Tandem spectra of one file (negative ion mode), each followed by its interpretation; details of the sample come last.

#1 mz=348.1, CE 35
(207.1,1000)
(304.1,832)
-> [M-H]- of C16H19N3O4S; a weak lead is Ampicillin, CC1(C)SC2C(NC(=O)C(N)c3ccccc3)C(=O)N2C1C(=O)O or something close to it. A better scan would help confirm this. (p = 0.56). Eluted at 47.9 min.
Possible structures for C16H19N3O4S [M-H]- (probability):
- Ampicillin, CC1(C)SC2C(NC(=O)C(N)c3ccccc3)C(=O)N2C1C(=O)O (0.56)
- CC1(C)SC2CN(NC(=O)Cc3ccccc3)C(=O)N2C1C(=O)O (0.03)
- CC1(C(=O)O)CSC2C(NC(=O)C(N)c3ccccc3)C(=O)N2C1 (0.03)
- not listed (0.38)

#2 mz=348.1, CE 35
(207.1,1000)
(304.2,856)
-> Ion formula probably C16H18N3O4S-. A better scan would help confirm this. Eluted at 47.9 min.

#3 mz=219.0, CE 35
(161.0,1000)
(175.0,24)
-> Ion formula probably C8H5Cl2O3-. A better scan would help confirm this. Eluted at 48.0 min.

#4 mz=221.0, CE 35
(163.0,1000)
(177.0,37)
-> The ion is C8H5Cl2O3-. What was isolated is the M+2 isotope of that ion. Eluted at 47.9 min.

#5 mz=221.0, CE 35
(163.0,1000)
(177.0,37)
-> The ion is C8H5Cl2O3-. What was isolated is the M+2 isotope of that ion. Eluted at 47.8 min.

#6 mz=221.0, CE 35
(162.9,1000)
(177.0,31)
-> The ion is C8H5Cl2O3-. What was isolated is the M+2 isotope of that ion. Eluted at 48.0 min.

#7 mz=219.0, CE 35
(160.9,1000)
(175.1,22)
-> The ion is C8H5Cl2O3-. A better scan would help confirm this. Eluted at 47.8 min.

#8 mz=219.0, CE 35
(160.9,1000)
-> Ion formula probably C8H5Cl2O3-. Eluted at 48.0 min.

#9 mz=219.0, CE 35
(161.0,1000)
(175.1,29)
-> The ion is C8H5Cl2O3-. A better scan would help confirm this. Eluted at 47.8 min.

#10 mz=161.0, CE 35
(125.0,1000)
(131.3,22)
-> Ion formula probably C6H3Cl2O-. Possibly formed in the source. Eluted at 48.0 min.

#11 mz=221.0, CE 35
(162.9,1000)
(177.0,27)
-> The ion is C8H5Cl2O3-. What was isolated is the M+2 isotope of that ion. Eluted at 48.0 min.

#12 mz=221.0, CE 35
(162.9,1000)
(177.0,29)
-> The ion is C8H5Cl2O3-. What was isolated is the M+2 isotope of that ion. Eluted at 48.0 min.

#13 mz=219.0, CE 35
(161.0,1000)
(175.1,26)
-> Ion formula probably C8H5Cl2O3-. Eluted at 47.8 min.

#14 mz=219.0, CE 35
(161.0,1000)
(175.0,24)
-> Tentatively 2,4-Dichlorophenoxyacetic acid, O=C(O)COc1ccc(Cl)cc1Cl (C8H6Cl2O3, [M-H]-). Likely class: Benzene and substituted derivatives. (p = 0.65). Eluted at 47.8 min.
Possible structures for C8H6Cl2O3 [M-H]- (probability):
- 2,4-Dichlorophenoxyacetic acid, O=C(O)COc1ccc(Cl)cc1Cl (0.65)
- not listed (0.35)

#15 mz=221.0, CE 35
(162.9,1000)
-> The ion is C8H5Cl2O3-. What was isolated is the M+2 isotope of that ion. Eluted at 47.9 min.

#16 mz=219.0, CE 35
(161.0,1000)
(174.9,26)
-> The ion is C8H5Cl2O3-. A better scan would help confirm this. Eluted at 47.9 min.

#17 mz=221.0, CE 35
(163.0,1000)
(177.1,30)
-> Ion formula probably C8H5Cl2O3-. What was isolated is the M+2 isotope of that ion. Eluted at 47.9 min.

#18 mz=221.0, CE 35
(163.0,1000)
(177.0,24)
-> Ion formula probably C8H5Cl2O3-. What was isolated is the M+2 isotope of that ion. Eluted at 47.8 min.

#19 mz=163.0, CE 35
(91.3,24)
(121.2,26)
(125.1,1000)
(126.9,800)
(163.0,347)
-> Reads as inorganic or metal-containing ion. A better scan would help confirm this. (p = 0.78). Eluted at 47.7 min.

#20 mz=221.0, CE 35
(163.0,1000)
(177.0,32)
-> The ion is C8H5Cl2O3-. What was isolated is the M+2 isotope of that ion. Eluted at 47.8 min.

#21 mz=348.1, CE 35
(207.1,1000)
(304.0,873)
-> [M-H]- of C16H19N3O4S; a weak lead is Ampicillin, CC1(C)SC2C(NC(=O)C(N)c3ccccc3)C(=O)N2C1C(=O)O or something close to it. A better scan would help confirm this. (p = 0.68). Eluted at 47.9 min.
Possible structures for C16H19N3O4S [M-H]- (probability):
- Ampicillin, CC1(C)SC2C(NC(=O)C(N)c3ccccc3)C(=O)N2C1C(=O)O (0.68)
- Penicillin T, CC1(C)SC2C(NC(=O)Cc3ccc(N)cc3)C(=O)N2C1C(=O)O (0.03)
- not listed (0.29)

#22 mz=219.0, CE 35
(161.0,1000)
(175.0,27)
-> Ion formula probably C8H5Cl2O3-. Eluted at 48.0 min.

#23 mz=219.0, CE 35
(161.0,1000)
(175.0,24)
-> Ion formula probably C8H5Cl2O3-. A better scan would help confirm this. Eluted at 47.9 min.

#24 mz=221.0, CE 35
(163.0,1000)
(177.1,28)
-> The ion is C8H5Cl2O3-. What was isolated is the M+2 isotope of that ion. Eluted at 47.9 min.

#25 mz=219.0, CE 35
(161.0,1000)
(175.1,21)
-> The ion is C8H5Cl2O3-. A better scan would help confirm this. Eluted at 47.9 min.

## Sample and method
Listed for the study as a whole: Jatropha curcas, blank sample
Instrument: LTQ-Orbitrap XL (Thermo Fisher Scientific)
Sample metadata: isolate: KDRI2022_SE15_JC0004; organism: Jatropha curcas; dev stage: stage 4
Project: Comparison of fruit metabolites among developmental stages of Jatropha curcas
